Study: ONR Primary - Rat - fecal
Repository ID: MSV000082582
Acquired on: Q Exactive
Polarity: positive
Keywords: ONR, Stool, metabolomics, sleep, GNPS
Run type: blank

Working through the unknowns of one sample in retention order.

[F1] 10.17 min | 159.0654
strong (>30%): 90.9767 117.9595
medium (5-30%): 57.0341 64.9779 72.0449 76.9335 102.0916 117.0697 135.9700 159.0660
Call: Ion formula probably C7H11O4+. Much of the strong signal is not assigned to this ion.

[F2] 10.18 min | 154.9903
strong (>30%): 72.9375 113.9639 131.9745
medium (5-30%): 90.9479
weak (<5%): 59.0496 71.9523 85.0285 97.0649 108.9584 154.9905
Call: Reads as inorganic or metal-containing ion. (p = 0.80)

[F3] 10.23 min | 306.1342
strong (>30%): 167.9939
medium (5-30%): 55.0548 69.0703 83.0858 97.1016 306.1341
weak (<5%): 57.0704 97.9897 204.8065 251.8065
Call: Ion formula probably C17H24NS2+. (p = 0.51).
Assigned peaks: m/z 306.1341 precursor | m/z 167.9939 C7H6NS2+ | m/z 97.1016 C7H13+ | m/z 83.0858 C6H11+ | m/z 69.0703 C5H9+ | m/z 55.0548 C4H7+

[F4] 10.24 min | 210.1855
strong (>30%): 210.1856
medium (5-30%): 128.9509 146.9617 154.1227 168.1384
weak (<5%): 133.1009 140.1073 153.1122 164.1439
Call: Ion formula probably C13H24NO+. A better scan would help confirm this.

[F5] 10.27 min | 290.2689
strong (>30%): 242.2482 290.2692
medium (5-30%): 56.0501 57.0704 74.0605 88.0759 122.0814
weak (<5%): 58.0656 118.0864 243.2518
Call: Tentatively N,N-bis(2-hydroxyethyl)dodecan-1-amine oxide, CCCCCCCCCCCC[N+]([O-])(CCO)CCO or a related isomer (C16H35NO3, [M+H]+). Likely class: Organonitrogen compounds. (p = 0.51).
Ranked candidates for C16H35NO3 [M+H]+: 0.34 N,N-bis(2-hydroxyethyl)dodecan-1-amine oxide, CCCCCCCCCCCC[N+]([O-])(CCO)CCO | 0.66 other
Assigned peaks: m/z 290.2692 precursor | m/z 242.2482 C15H32NO+ (loss of CH4O2) | m/z 122.0814 C4H12NO3+ | m/z 118.0864 C5H12NO2+ | m/z 88.0759 C4H10NO+ | m/z 74.0605 C3H8NO+ | m/z 58.0656 C3H8N+ | m/z 57.0704 C4H9+ | m/z 56.0501 C3H6N+

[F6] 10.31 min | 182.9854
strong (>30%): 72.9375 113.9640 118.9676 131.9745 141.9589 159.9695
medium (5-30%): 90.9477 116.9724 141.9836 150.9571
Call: Reads as inorganic or metal-containing ion. (p = 0.80)

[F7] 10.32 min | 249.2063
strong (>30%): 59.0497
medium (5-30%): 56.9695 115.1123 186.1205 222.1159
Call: C13H29O4+; most likely C13H28O4 as [M+H]+. No structure assigned. A better scan would help confirm this. (p = 0.91).
Ranked candidates for C13H28O4 [M+H]+: 0.10 Tri(propylene glycol) butyl ether, CCCCOCC(C)OCC(C)OCC(C)O | 0.03 2-[2-(2-butoxypropoxy)propoxy]propan-1-ol, CCCCOC(C)COC(C)COC(C)CO | 0.03 3-[3-(3-butoxypropoxy)propoxy]propan-1-ol, CCCCOCCCOCCCOCCCO | 0.84 other
Assigned peaks: m/z 115.1123 C7H15O+ | m/z 59.0497 C3H7O+

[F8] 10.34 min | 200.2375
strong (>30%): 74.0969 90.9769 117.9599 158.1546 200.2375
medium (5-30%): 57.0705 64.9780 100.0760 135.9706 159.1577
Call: Composition C13H30N+; not identified further. Much of the strong signal is not assigned to this ion.

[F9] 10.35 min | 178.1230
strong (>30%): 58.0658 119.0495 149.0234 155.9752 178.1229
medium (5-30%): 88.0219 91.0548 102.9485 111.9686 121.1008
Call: Composition C11H16NO+; not identified further.

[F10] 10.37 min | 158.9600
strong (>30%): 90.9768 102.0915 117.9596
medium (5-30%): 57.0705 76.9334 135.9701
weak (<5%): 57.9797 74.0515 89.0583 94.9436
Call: Reads as inorganic or metal-containing ion. (p = 0.80)

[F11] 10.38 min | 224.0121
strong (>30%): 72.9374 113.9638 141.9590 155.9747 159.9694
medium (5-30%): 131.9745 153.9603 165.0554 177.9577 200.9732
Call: Reads as inorganic or metal-containing ion. (p = 0.80)

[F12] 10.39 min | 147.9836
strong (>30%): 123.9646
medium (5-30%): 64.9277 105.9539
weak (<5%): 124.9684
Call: Reads as inorganic or metal-containing ion. (p = 0.80)

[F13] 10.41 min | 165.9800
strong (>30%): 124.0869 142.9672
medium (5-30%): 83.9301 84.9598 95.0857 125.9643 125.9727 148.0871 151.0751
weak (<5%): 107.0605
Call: Reads as inorganic or metal-containing ion. A better scan would help confirm this. (p = 0.78)

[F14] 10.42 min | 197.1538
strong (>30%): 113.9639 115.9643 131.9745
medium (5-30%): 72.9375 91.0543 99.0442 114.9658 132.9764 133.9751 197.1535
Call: Reads as inorganic or metal-containing ion. (p = 0.80)

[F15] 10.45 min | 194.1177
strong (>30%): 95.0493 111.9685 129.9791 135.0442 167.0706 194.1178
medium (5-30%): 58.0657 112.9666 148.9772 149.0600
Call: C11H16NO2+; most likely C11H15NO2 as [M+H]+. No structure assigned.

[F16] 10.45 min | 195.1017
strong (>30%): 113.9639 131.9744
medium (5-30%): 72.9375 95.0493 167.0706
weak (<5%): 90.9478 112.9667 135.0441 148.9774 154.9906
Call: Ion formula probably C11H15O3+. Much of the strong signal is not assigned to this ion.

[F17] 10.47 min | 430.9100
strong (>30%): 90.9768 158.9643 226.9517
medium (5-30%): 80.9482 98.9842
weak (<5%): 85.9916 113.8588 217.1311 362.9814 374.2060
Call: Reads as inorganic or metal-containing ion. (p = 0.80)

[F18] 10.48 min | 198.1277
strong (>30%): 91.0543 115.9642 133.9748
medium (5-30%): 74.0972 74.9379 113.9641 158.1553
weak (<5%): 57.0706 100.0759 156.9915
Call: Composition C14H16N+; not identified further. Much of the strong signal is not assigned to this ion.

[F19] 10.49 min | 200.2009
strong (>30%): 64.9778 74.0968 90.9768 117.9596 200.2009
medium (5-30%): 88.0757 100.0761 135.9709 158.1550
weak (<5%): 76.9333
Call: C12H26NO+; most likely C12H25NO as [M+H]+. No structure assigned. Much of the strong signal is not assigned to this ion.

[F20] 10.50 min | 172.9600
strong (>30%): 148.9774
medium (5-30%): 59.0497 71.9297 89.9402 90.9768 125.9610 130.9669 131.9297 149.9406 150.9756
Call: Reads as inorganic or metal-containing ion. (p = 0.80)

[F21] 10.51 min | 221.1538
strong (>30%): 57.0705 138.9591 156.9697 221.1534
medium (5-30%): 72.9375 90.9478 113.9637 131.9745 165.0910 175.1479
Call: Ion formula probably C14H21O2+. The call may need more than this one scan. Much of the strong signal is not assigned to this ion.

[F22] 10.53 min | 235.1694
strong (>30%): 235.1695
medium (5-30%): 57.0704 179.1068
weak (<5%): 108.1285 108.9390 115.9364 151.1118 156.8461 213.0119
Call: Tentatively 3,5-Ditert-butyl-4-hydroxybenzaldehyde, CC(C)(C)c1cc(C=O)cc(C(C)(C)C)c1O or a related isomer (C15H22O2, [M+H]+). (p = 0.52).
Ranked candidates for C15H22O2 [M+H]+: 0.47 3,5-Ditert-butyl-4-hydroxybenzaldehyde, CC(C)(C)c1cc(C=O)cc(C(C)(C)C)c1O | 0.07 3,5-Di-tert-butylsalicylaldehyde, CC(C)(C)c1cc(C=O)c(O)c(C(C)(C)C)c1 | 0.05 Cc1c(C)c(C(=O)C(C)(C)C)c(C)c(C)c1O | 0.41 other
Assigned peaks: m/z 235.1695 precursor | m/z 179.1068 C11H15O2+ (loss of C4H8) | m/z 151.1118 C10H15O+ (loss of C5H8O) | m/z 57.0704 C4H9+

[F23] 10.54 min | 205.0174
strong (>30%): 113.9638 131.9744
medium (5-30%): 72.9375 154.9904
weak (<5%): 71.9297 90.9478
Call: Reads as inorganic or metal-containing ion. (p = 0.80)

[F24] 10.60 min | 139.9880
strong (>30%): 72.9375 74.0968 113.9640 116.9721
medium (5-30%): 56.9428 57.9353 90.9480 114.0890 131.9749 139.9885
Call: Reads as inorganic or metal-containing ion. (p = 0.80)

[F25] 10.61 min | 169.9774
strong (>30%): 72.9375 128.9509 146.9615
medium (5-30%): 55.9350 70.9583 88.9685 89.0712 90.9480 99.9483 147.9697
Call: Reads as inorganic or metal-containing ion. (p = 0.80)

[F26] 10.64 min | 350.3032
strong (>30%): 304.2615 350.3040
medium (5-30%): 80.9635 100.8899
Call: Ion formula probably C20H41NNaO2+. A better scan would help confirm this. (p = 0.74).
Assigned peaks: m/z 350.3040 precursor | m/z 304.2615 C18H35NNaO+ (loss of C2H6O)

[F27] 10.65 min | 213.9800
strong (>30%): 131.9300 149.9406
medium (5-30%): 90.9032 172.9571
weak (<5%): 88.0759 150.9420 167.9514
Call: Reads as inorganic or metal-containing ion. (p = 0.80)

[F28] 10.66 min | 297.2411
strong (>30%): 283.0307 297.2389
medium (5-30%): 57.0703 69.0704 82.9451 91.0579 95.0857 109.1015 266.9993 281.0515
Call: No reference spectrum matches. No confident formula.

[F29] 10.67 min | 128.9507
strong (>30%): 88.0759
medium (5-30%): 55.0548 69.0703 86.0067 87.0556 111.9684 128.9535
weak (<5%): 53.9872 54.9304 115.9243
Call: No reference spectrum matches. No confident formula.

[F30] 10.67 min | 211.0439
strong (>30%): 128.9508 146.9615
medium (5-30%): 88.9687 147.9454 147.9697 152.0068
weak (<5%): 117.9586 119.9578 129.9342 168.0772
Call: Reads as inorganic or metal-containing ion. (p = 0.80)

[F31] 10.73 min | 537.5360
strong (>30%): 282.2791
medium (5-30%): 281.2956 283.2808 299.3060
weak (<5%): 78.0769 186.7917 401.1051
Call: Tentatively N-[2-(hexadecanoylamino)ethyl]hexadecanamide, CCCCCCCCCCCCCCCC(=O)NCCNC(=O)CCCCCCCCCCCCCCC or a related isomer (C34H68N2O2, [M+H]+). Likely class: Fatty Acyls. (p = 0.51).
Ranked candidates for C34H68N2O2 [M+H]+: 0.39 N-[2-(hexadecanoylamino)ethyl]hexadecanamide, CCCCCCCCCCCCCCCC(=O)NCCNC(=O)CCCCCCCCCCCCCCC | 0.61 other
Assigned peaks: m/z 299.3060 C18H39N2O+ | m/z 282.2791 C18H36NO+ | m/z 281.2956 C18H37N2+

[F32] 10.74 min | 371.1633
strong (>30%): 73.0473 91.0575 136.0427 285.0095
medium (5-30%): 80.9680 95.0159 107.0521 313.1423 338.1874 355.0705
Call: Reads as siloxane background ion. (p = 0.95)

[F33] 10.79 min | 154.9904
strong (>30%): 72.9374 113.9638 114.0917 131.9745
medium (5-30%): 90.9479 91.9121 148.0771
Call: Reads as inorganic or metal-containing ion. (p = 0.80)

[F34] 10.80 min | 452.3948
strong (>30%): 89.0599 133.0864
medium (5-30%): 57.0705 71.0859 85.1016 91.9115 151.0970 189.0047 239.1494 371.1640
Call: Tentatively CCCCCCCCCCCCCCOCCOCCOCCOCCOCCO or a related isomer (C24H50O6, [M+NH4]+). Likely class: Organooxygen compounds. (p = 0.52).
Ranked candidates for C24H50O6 [M+NH4]+: 0.34 CCCCCCCCCCCCCCOCCOCCOCCOCCOCCO | 0.66 other
Assigned peaks: m/z 239.1494 C10H23O6+ | m/z 151.0970 C6H15O4+ | m/z 85.1016 C6H13+ | m/z 71.0859 C5H11+ | m/z 57.0705 C4H9+
